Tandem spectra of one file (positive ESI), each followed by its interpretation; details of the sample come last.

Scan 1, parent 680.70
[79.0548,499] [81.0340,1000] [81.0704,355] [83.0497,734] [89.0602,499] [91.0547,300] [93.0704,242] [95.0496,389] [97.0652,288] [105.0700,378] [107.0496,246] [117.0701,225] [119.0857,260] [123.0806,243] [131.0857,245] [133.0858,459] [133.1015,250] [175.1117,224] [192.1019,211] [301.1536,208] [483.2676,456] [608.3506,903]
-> By mass alone: 105.0700 C8H9+, 95.0496 C6H7O+, 91.0547 C7H7+, 89.0602 C4H9O2+, 83.0497 C5H7O+, 81.0704 C6H9+, 81.0340 C5H5O+, 79.0548 C6H7+. Commonly read as 91.0547 (benzyl or tropylium), 89.0602 (polyethylene glycol unit), though other structures fit. Elutes at 259 s.

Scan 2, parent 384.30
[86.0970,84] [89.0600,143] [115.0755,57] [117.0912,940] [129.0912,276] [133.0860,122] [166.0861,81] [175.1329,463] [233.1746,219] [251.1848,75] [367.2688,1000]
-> By mass alone: 129.0912 C7H13O2+, 117.0912 C6H13O2+, 115.0755 C6H11O2+, 89.0600 C4H9O2+, 86.0970 C5H12N+. Elutes at 260 s.

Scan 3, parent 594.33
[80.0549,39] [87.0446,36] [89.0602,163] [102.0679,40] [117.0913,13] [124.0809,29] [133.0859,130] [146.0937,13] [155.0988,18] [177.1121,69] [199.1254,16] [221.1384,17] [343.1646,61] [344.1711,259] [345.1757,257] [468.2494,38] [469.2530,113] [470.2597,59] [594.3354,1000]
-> By mass alone: 117.0913 C6H13O2+, 89.0602 C4H9O2+, 87.0446 C4H7O2+. Commonly read as 89.0602 (polyethylene glycol unit), though other structures fit. Elutes at 262 s.

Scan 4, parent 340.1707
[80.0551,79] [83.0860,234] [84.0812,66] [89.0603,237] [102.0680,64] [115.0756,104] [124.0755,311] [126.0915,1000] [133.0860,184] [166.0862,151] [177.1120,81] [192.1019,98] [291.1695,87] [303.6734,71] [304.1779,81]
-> By mass alone: 115.0756 C6H11O2+, 89.0603 C4H9O2+, 84.0812 C5H10N+, 83.0860 C6H11+. Commonly read as 89.0603 (polyethylene glycol unit), though other structures fit. Elutes at 262 s.

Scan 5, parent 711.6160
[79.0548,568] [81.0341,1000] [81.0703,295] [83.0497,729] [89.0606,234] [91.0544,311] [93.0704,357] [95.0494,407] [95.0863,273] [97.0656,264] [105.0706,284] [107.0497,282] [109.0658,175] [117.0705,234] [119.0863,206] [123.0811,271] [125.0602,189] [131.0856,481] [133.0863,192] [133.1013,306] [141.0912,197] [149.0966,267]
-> By mass alone: 133.1013 C10H13+, 131.0856 C10H11+, 95.0494 C6H7O+, 93.0704 C7H9+, 91.0544 C7H7+, 83.0497 C5H7O+, 81.0341 C5H5O+, 79.0548 C6H7+. Commonly read as 91.0544 (benzyl or tropylium), though other structures fit. Elutes at 263 s.

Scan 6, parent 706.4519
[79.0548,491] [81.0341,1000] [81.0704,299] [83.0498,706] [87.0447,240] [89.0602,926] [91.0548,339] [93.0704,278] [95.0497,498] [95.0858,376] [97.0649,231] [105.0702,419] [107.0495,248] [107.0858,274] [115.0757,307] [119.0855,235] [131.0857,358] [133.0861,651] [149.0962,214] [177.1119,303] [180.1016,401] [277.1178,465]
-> By mass alone: 133.0861 C6H13O3+, 105.0702 C8H9+, 95.0858 C7H11+, 95.0497 C6H7O+, 89.0602 C4H9O2+, 83.0498 C5H7O+, 81.0341 C5H5O+, 79.0548 C6H7+. Commonly read as 133.0861 (polyethylene glycol unit), 89.0602 (polyethylene glycol unit), though other structures fit. Elutes at 263 s.

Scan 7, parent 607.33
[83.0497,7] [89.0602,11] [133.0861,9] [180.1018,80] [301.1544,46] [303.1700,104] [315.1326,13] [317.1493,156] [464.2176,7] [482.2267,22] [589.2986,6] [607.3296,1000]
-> By mass alone: 133.0861 C6H13O3+, 89.0602 C4H9O2+. Elutes at 264 s.

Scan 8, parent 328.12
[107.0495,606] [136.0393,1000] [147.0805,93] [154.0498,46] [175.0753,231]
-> By mass alone: 107.0495 C7H7O+. Elutes at 264 s.

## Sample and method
Organism: Homo sapiens
Mass spectrometer: Q Exactive
Study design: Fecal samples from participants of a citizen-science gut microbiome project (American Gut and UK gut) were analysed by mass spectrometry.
Sample metadata: material: feces; method: Q Exactive
Title: AMG SeedGrant
